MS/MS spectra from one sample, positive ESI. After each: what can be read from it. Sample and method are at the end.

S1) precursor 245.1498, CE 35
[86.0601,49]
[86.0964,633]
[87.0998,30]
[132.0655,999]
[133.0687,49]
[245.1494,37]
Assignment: [M+H]+ of C11H20N2O4; probably CC(C)CC(N)C(=O)N1CC(O)CC1C(=O)O or a near isomer. Retention time: 3.1 min.
Ranked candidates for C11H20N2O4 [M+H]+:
- CC(C)CC(N)C(=O)N1CC(O)CC1C(=O)O (0.70)
- isoleucyl-hydroxyproline, CCC(C)C(N)C(=O)N1CC(O)CC1C(=O)O (0.13)
- something else (0.17)
Fragment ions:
- 86.0601: C4H8NO+
- 86.0964: C5H12N+
- 132.0655: C5H10NO3+
- 245.1494: precursor

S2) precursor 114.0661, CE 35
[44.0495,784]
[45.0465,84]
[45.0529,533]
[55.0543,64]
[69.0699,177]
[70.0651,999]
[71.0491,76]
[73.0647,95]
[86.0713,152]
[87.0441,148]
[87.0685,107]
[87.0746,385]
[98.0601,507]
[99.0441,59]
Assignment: Likely formula C4H7N3O ([M+H]+, ion C4H8N3O+). Retention time: 3.0 min.

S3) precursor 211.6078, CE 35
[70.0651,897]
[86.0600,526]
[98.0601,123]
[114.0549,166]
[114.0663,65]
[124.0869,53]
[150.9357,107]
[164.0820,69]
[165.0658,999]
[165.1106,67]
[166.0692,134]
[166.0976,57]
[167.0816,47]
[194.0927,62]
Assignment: No annotation. Retention time: 3.0 min.

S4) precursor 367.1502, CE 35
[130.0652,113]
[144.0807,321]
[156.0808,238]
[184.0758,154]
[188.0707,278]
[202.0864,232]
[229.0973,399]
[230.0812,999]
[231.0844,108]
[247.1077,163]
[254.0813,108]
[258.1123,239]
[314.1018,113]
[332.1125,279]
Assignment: [M+H]+ of C17H22N2O7; probably 1-beta-D-Glucopyranosyl-L-tryptophan, NC(Cc1cn(C2OC(CO)C(O)C(O)C2O)c2ccccc12)C(=O)O or a near isomer. Retention time: 3.1 min.
Ranked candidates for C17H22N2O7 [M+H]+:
- Tryptophan 2-C-mannoside, NC(Cc1c(C2OC(CO)C(O)C(O)C2O)[nH]c2ccccc12)C(=O)O (0.30)
- O=C(O)C1Cc2c([nH]c3ccccc23)C(C(O)C(O)C(O)C(O)CO)N1 (0.12)
- 1-beta-D-Glucopyranosyl-L-tryptophan, NC(Cc1cn(C2OC(CO)C(O)C(O)C2O)c2ccccc12)C(=O)O (0.10)
- something else (0.48)
Fragment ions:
- 130.0652: C9H8N+
- 144.0807: C10H10N+
- 156.0808: C11H10N+
- 184.0758: C12H10NO+
- 188.0707: C11H10NO2+
- 202.0864: C12H12NO2+
- 229.0973: C13H13N2O2+
- 230.0812: C13H12NO3+
- 247.1077: C13H15N2O3+
- 254.0813: C15H12NO3+
- 258.1123: C15H16NO3+
- 314.1018: C17H16NO5+
- 332.1125: C17H18NO6+

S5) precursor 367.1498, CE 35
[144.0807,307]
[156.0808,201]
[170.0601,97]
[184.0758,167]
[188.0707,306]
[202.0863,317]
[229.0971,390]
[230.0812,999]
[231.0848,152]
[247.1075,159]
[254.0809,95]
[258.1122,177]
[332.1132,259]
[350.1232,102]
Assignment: [M+H]+ of C17H22N2O7; probably 1-beta-D-Glucopyranosyl-L-tryptophan, NC(Cc1cn(C2OC(CO)C(O)C(O)C2O)c2ccccc12)C(=O)O or a near isomer. Retention time: 3.0 min.
Ranked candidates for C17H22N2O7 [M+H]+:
- Tryptophan 2-C-mannoside, NC(Cc1c(C2OC(CO)C(O)C(O)C2O)[nH]c2ccccc12)C(=O)O (0.30)
- O=C(O)C1Cc2c([nH]c3ccccc23)C(C(O)C(O)C(O)C(O)CO)N1 (0.12)
- 1-beta-D-Glucopyranosyl-L-tryptophan, NC(Cc1cn(C2OC(CO)C(O)C(O)C2O)c2ccccc12)C(=O)O (0.10)
- something else (0.48)
Fragment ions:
- 144.0807: C10H10N+
- 156.0808: C11H10N+
- 170.0601: C11H8NO+
- 184.0758: C12H10NO+
- 188.0707: C11H10NO2+
- 202.0863: C12H12NO2+
- 229.0971: C13H13N2O2+
- 230.0812: C13H12NO3+
- 247.1075: C13H15N2O3+
- 254.0809: C15H12NO3+
- 258.1122: C15H16NO3+
- 332.1132: C17H18NO6+
- 350.1232: C17H20NO7+

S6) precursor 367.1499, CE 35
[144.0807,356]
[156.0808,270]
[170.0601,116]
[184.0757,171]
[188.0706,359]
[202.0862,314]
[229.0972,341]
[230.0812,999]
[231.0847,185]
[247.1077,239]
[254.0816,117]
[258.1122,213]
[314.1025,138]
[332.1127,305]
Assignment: [M+H]+ of C17H22N2O7; probably 1-beta-D-Glucopyranosyl-L-tryptophan, NC(Cc1cn(C2OC(CO)C(O)C(O)C2O)c2ccccc12)C(=O)O or a near isomer. Retention time: 3.0 min.
Ranked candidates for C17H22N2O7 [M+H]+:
- Tryptophan 2-C-mannoside, NC(Cc1c(C2OC(CO)C(O)C(O)C2O)[nH]c2ccccc12)C(=O)O (0.30)
- O=C(O)C1Cc2c([nH]c3ccccc23)C(C(O)C(O)C(O)C(O)CO)N1 (0.12)
- 1-beta-D-Glucopyranosyl-L-tryptophan, NC(Cc1cn(C2OC(CO)C(O)C(O)C2O)c2ccccc12)C(=O)O (0.10)
- something else (0.48)
Fragment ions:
- 144.0807: C10H10N+
- 156.0808: C11H10N+
- 170.0601: C11H8NO+
- 184.0757: C12H10NO+
- 188.0706: C11H10NO2+
- 202.0862: C12H12NO2+
- 229.0972: C13H13N2O2+
- 230.0812: C13H12NO3+
- 247.1077: C13H15N2O3+
- 254.0816: C15H12NO3+
- 258.1122: C15H16NO3+
- 314.1025: C17H16NO5+
- 332.1127: C17H18NO6+

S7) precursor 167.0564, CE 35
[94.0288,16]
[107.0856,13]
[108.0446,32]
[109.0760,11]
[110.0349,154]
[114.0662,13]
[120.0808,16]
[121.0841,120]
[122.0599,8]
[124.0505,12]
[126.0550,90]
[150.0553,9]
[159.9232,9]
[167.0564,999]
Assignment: Likely formula C6H6N4O2 ([M+H]+, ion C6H7N4O2+). Retention time: 2.9 min.

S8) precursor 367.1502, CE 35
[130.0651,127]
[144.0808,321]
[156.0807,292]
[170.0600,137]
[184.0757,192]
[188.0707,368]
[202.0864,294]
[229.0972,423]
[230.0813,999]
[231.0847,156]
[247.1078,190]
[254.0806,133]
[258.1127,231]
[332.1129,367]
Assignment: [M+H]+ of C17H22N2O7; best candidate, uncertain: Tryptophan 2-C-mannoside, NC(Cc1c(C2OC(CO)C(O)C(O)C2O)[nH]c2ccccc12)C(=O)O. Retention time: 3.1 min.
Ranked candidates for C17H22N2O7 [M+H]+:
- Tryptophan 2-C-mannoside, NC(Cc1c(C2OC(CO)C(O)C(O)C2O)[nH]c2ccccc12)C(=O)O (0.51)
- 1-beta-D-Glucopyranosyl-L-tryptophan, NC(Cc1cn(C2OC(CO)C(O)C(O)C2O)c2ccccc12)C(=O)O (0.12)
- O=C(O)C1Cc2c([nH]c3ccccc23)C(C(O)C(O)C(O)C(O)CO)N1 (0.07)
- NC(Cc1c[nH]c2ccccc12)C(=O)OC1C(O)OC(CO)C(O)C1O (0.03)
- something else (0.27)
Fragment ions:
- 130.0651: C9H8N+
- 144.0808: C10H10N+
- 156.0807: C11H10N+
- 170.0600: C11H8NO+
- 184.0757: C12H10NO+
- 188.0707: C11H10NO2+
- 202.0864: C12H12NO2+
- 229.0972: C13H13N2O2+
- 230.0813: C13H12NO3+
- 247.1078: C13H15N2O3+
- 254.0806: C15H12NO3+
- 258.1127: C15H16NO3+
- 332.1129: C17H18NO6+

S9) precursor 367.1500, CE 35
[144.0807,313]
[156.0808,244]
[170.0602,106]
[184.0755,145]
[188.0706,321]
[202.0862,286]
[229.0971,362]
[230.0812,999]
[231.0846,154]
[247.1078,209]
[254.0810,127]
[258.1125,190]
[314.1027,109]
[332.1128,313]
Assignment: [M+H]+ of C17H22N2O7; best candidate, uncertain: Tryptophan 2-C-mannoside, NC(Cc1c(C2OC(CO)C(O)C(O)C2O)[nH]c2ccccc12)C(=O)O. Retention time: 3.0 min.
Ranked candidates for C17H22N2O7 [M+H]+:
- Tryptophan 2-C-mannoside, NC(Cc1c(C2OC(CO)C(O)C(O)C2O)[nH]c2ccccc12)C(=O)O (0.51)
- 1-beta-D-Glucopyranosyl-L-tryptophan, NC(Cc1cn(C2OC(CO)C(O)C(O)C2O)c2ccccc12)C(=O)O (0.12)
- O=C(O)C1Cc2c([nH]c3ccccc23)C(C(O)C(O)C(O)C(O)CO)N1 (0.07)
- NC(Cc1c[nH]c2ccccc12)C(=O)OC1C(O)OC(CO)C(O)C1O (0.03)
- something else (0.27)
Fragment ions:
- 144.0807: C10H10N+
- 156.0808: C11H10N+
- 170.0602: C11H8NO+
- 184.0755: C12H10NO+
- 188.0706: C11H10NO2+
- 202.0862: C12H12NO2+
- 229.0971: C13H13N2O2+
- 230.0812: C13H12NO3+
- 247.1078: C13H15N2O3+
- 254.0810: C15H12NO3+
- 258.1125: C15H16NO3+
- 314.1027: C17H16NO5+
- 332.1128: C17H18NO6+

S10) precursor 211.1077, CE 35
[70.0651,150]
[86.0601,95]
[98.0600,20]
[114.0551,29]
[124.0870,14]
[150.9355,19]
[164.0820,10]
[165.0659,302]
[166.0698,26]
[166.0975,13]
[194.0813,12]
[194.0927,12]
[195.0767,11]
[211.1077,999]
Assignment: Likely formula C10H14N2O3 ([M+H]+, ion C10H15N2O3+). Retention time: 3.0 min.
Ranked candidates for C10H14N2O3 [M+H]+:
- Cyclic-Pro-hyp, O=C1C2CC(O)CN2C(=O)C2CCCN12 (0.37)
- C=CCC1C(=O)N2CCCC2C(=O)N1O (0.05)
- something else (0.58)
Fragment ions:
- 70.0651: C4H8N+
- 86.0601: C4H8NO+
- 98.0600: C5H8NO+
- 114.0551: C5H8NO2+
- 165.0659: C8H9N2O2+
- 211.1077: precursor

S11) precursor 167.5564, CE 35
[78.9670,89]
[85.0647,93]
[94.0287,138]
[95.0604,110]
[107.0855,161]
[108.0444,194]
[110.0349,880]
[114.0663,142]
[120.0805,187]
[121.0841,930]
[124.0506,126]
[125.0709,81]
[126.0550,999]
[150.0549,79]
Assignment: Not annotated. Retention time: 3.0 min.

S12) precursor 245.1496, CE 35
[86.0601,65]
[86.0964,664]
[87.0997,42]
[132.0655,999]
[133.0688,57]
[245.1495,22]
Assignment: [M+H]+ of C11H20N2O4; probably CC(C)CC(N)C(=O)N1CC(O)CC1C(=O)O or a near isomer. Retention time: 3.0 min.
Ranked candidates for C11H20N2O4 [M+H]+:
- CC(C)CC(N)C(=O)N1CC(O)CC1C(=O)O (0.70)
- isoleucyl-hydroxyproline, CCC(C)C(N)C(=O)N1CC(O)CC1C(=O)O (0.13)
- something else (0.17)
Fragment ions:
- 86.0601: C4H8NO+
- 86.0964: C5H12N+
- 132.0655: C5H10NO3+
- 245.1495: precursor

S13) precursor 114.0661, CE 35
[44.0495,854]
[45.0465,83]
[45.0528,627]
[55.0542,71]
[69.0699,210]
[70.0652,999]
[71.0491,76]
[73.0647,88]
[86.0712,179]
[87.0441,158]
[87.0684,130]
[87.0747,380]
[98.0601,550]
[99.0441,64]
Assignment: Likely formula C4H7N3O ([M+H]+, ion C4H8N3O+). Retention time: 3.1 min.

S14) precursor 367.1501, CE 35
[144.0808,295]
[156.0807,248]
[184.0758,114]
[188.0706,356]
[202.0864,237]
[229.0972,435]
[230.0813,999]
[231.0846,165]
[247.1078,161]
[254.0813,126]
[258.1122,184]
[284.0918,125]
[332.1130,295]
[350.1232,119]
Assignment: [M+H]+ of C17H22N2O7; probably 1-beta-D-Glucopyranosyl-L-tryptophan, NC(Cc1cn(C2OC(CO)C(O)C(O)C2O)c2ccccc12)C(=O)O or a near isomer. Retention time: 3.0 min.
Ranked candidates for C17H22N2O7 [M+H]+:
- Tryptophan 2-C-mannoside, NC(Cc1c(C2OC(CO)C(O)C(O)C2O)[nH]c2ccccc12)C(=O)O (0.30)
- O=C(O)C1Cc2c([nH]c3ccccc23)C(C(O)C(O)C(O)C(O)CO)N1 (0.12)
- 1-beta-D-Glucopyranosyl-L-tryptophan, NC(Cc1cn(C2OC(CO)C(O)C(O)C2O)c2ccccc12)C(=O)O (0.10)
- something else (0.48)
Fragment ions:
- 144.0808: C10H10N+
- 156.0807: C11H10N+
- 184.0758: C12H10NO+
- 188.0706: C11H10NO2+
- 202.0864: C12H12NO2+
- 229.0972: C13H13N2O2+
- 230.0813: C13H12NO3+
- 247.1078: C13H15N2O3+
- 254.0813: C15H12NO3+
- 258.1122: C15H16NO3+
- 284.0918: C16H14NO4+
- 332.1130: C17H18NO6+
- 350.1232: C17H20NO7+

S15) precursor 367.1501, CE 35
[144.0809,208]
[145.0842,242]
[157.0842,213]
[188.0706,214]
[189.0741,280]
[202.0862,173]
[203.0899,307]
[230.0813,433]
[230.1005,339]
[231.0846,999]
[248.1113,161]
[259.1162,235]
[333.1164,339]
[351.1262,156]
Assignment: Tentative composition C17H23N2O7+. Retention time: 3.0 min.

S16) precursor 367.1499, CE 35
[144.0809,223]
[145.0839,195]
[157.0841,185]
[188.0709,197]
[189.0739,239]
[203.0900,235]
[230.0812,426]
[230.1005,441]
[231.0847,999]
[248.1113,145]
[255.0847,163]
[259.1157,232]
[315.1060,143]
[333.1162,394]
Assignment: Tentative composition C17H23N2O7+. Retention time: 3.0 min.

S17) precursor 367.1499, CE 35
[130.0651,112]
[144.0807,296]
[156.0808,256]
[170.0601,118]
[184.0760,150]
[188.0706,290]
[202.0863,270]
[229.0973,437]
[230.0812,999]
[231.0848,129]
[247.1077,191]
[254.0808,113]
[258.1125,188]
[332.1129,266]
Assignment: [M+H]+ of C17H22N2O7; probably 1-beta-D-Glucopyranosyl-L-tryptophan, NC(Cc1cn(C2OC(CO)C(O)C(O)C2O)c2ccccc12)C(=O)O or a near isomer. Retention time: 3.0 min.
Ranked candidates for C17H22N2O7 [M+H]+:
- Tryptophan 2-C-mannoside, NC(Cc1c(C2OC(CO)C(O)C(O)C2O)[nH]c2ccccc12)C(=O)O (0.30)
- O=C(O)C1Cc2c([nH]c3ccccc23)C(C(O)C(O)C(O)C(O)CO)N1 (0.12)
- 1-beta-D-Glucopyranosyl-L-tryptophan, NC(Cc1cn(C2OC(CO)C(O)C(O)C2O)c2ccccc12)C(=O)O (0.10)
- something else (0.48)
Fragment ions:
- 130.0651: C9H8N+
- 144.0807: C10H10N+
- 156.0808: C11H10N+
- 170.0601: C11H8NO+
- 184.0760: C12H10NO+
- 188.0706: C11H10NO2+
- 202.0863: C12H12NO2+
- 229.0973: C13H13N2O2+
- 230.0812: C13H12NO3+
- 247.1077: C13H15N2O3+
- 254.0808: C15H12NO3+
- 258.1125: C15H16NO3+
- 332.1129: C17H18NO6+

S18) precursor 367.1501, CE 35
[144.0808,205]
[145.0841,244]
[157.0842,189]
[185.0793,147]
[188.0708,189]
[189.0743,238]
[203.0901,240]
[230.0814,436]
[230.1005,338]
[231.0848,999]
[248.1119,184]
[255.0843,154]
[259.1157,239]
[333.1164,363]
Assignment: Tentative composition C17H23N2O7+. Retention time: 3.0 min.

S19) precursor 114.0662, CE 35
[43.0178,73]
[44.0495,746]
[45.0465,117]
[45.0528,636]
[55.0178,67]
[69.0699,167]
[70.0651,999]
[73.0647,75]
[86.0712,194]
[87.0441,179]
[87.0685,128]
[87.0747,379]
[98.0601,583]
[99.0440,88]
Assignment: Likely formula C4H7N3O ([M+H]+, ion C4H8N3O+). Retention time: 3.1 min.

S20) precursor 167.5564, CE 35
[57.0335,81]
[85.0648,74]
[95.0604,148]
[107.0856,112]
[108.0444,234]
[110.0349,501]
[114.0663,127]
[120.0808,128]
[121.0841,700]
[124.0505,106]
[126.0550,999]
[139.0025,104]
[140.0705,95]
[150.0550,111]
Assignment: Unknown. Retention time: 3.0 min.

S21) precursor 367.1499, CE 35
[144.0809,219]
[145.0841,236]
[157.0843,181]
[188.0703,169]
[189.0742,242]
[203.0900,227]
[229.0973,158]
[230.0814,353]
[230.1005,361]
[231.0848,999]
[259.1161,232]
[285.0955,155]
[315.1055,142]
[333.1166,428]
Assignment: Tentative composition C17H23N2O7+. Retention time: 2.9 min.

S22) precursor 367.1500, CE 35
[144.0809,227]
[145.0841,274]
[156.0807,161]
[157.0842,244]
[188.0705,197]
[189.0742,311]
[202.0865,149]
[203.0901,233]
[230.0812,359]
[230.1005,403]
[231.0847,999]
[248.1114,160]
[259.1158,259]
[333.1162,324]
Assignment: Tentative composition C17H23N2O7+. Retention time: 3.0 min.

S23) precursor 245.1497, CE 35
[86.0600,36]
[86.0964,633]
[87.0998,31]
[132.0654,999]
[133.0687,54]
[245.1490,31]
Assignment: [M+H]+ of C11H20N2O4; probably CC(C)CC(N)C(=O)N1CC(O)CC1C(=O)O or a near isomer. Retention time: 3.0 min.
Ranked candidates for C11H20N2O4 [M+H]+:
- CC(C)CC(N)C(=O)N1CC(O)CC1C(=O)O (0.70)
- isoleucyl-hydroxyproline, CCC(C)C(N)C(=O)N1CC(O)CC1C(=O)O (0.13)
- something else (0.17)
Fragment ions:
- 86.0964: C5H12N+
- 132.0654: C5H10NO3+
- 245.1490: precursor

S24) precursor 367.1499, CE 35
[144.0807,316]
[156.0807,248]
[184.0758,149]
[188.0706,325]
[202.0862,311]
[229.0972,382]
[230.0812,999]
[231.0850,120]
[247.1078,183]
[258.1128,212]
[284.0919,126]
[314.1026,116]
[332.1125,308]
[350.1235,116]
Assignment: [M+H]+ of C17H22N2O7; probably 1-beta-D-Glucopyranosyl-L-tryptophan, NC(Cc1cn(C2OC(CO)C(O)C(O)C2O)c2ccccc12)C(=O)O or a near isomer. Retention time: 2.9 min.
Ranked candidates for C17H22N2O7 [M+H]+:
- Tryptophan 2-C-mannoside, NC(Cc1c(C2OC(CO)C(O)C(O)C2O)[nH]c2ccccc12)C(=O)O (0.30)
- O=C(O)C1Cc2c([nH]c3ccccc23)C(C(O)C(O)C(O)C(O)CO)N1 (0.12)
- 1-beta-D-Glucopyranosyl-L-tryptophan, NC(Cc1cn(C2OC(CO)C(O)C(O)C2O)c2ccccc12)C(=O)O (0.10)
- something else (0.48)
Fragment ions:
- 144.0807: C10H10N+
- 156.0807: C11H10N+
- 184.0758: C12H10NO+
- 188.0706: C11H10NO2+
- 202.0862: C12H12NO2+
- 229.0972: C13H13N2O2+
- 230.0812: C13H12NO3+
- 247.1078: C13H15N2O3+
- 258.1128: C15H16NO3+
- 284.0919: C16H14NO4+
- 314.1026: C17H16NO5+
- 332.1125: C17H18NO6+
- 350.1235: C17H20NO7+

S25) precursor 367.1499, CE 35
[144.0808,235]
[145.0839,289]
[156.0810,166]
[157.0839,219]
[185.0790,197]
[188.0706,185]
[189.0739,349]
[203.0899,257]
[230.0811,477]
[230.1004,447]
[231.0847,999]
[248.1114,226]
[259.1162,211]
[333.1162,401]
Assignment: Tentative composition C17H23N2O7+. Retention time: 3.0 min.

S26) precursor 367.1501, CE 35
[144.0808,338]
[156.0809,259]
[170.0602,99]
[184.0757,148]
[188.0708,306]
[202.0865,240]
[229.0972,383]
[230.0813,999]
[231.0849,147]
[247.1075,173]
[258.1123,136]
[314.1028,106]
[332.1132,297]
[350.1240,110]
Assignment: [M+H]+ of C17H22N2O7; probably 1-beta-D-Glucopyranosyl-L-tryptophan, NC(Cc1cn(C2OC(CO)C(O)C(O)C2O)c2ccccc12)C(=O)O or a near isomer. Retention time: 3.0 min.
Ranked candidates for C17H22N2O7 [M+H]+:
- Tryptophan 2-C-mannoside, NC(Cc1c(C2OC(CO)C(O)C(O)C2O)[nH]c2ccccc12)C(=O)O (0.30)
- O=C(O)C1Cc2c([nH]c3ccccc23)C(C(O)C(O)C(O)C(O)CO)N1 (0.12)
- 1-beta-D-Glucopyranosyl-L-tryptophan, NC(Cc1cn(C2OC(CO)C(O)C(O)C2O)c2ccccc12)C(=O)O (0.10)
- something else (0.48)
Fragment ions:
- 144.0808: C10H10N+
- 156.0809: C11H10N+
- 170.0602: C11H8NO+
- 184.0757: C12H10NO+
- 188.0708: C11H10NO2+
- 202.0865: C12H12NO2+
- 229.0972: C13H13N2O2+
- 230.0813: C13H12NO3+
- 247.1075: C13H15N2O3+
- 258.1123: C15H16NO3+
- 314.1028: C17H16NO5+
- 332.1132: C17H18NO6+
- 350.1240: C17H20NO7+

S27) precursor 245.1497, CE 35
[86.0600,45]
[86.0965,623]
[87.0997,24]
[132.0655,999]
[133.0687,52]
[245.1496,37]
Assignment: [M+H]+ of C11H20N2O4; probably CC(C)CC(N)C(=O)N1CC(O)CC1C(=O)O or a near isomer. Retention time: 3.1 min.
Ranked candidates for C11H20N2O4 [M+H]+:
- CC(C)CC(N)C(=O)N1CC(O)CC1C(=O)O (0.70)
- isoleucyl-hydroxyproline, CCC(C)C(N)C(=O)N1CC(O)CC1C(=O)O (0.13)
- something else (0.17)
Fragment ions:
- 86.0600: C4H8NO+
- 86.0965: C5H12N+
- 132.0655: C5H10NO3+
- 245.1496: precursor

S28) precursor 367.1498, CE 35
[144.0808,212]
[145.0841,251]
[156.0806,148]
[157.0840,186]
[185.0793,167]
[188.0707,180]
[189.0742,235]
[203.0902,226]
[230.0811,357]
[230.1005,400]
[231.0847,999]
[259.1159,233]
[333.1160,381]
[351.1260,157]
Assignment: Tentative composition C17H23N2O7+. Retention time: 3.0 min.

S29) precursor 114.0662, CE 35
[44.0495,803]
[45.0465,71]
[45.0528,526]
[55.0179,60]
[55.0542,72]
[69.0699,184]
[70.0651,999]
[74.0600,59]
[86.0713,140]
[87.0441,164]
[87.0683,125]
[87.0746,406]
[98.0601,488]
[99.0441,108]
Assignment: Likely formula C4H7N3O ([M+H]+, ion C4H8N3O+). Retention time: 3.0 min.

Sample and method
Instrument: Thermo Orbitrap Exploris 480
Run type: pooled QC
This injection: sample source: Solvent Mixture; material: Urine; chromatography: Reversed phase; ACQUITY UPLC HSS C18 (100 x 2.1mm,1.8um)
Title: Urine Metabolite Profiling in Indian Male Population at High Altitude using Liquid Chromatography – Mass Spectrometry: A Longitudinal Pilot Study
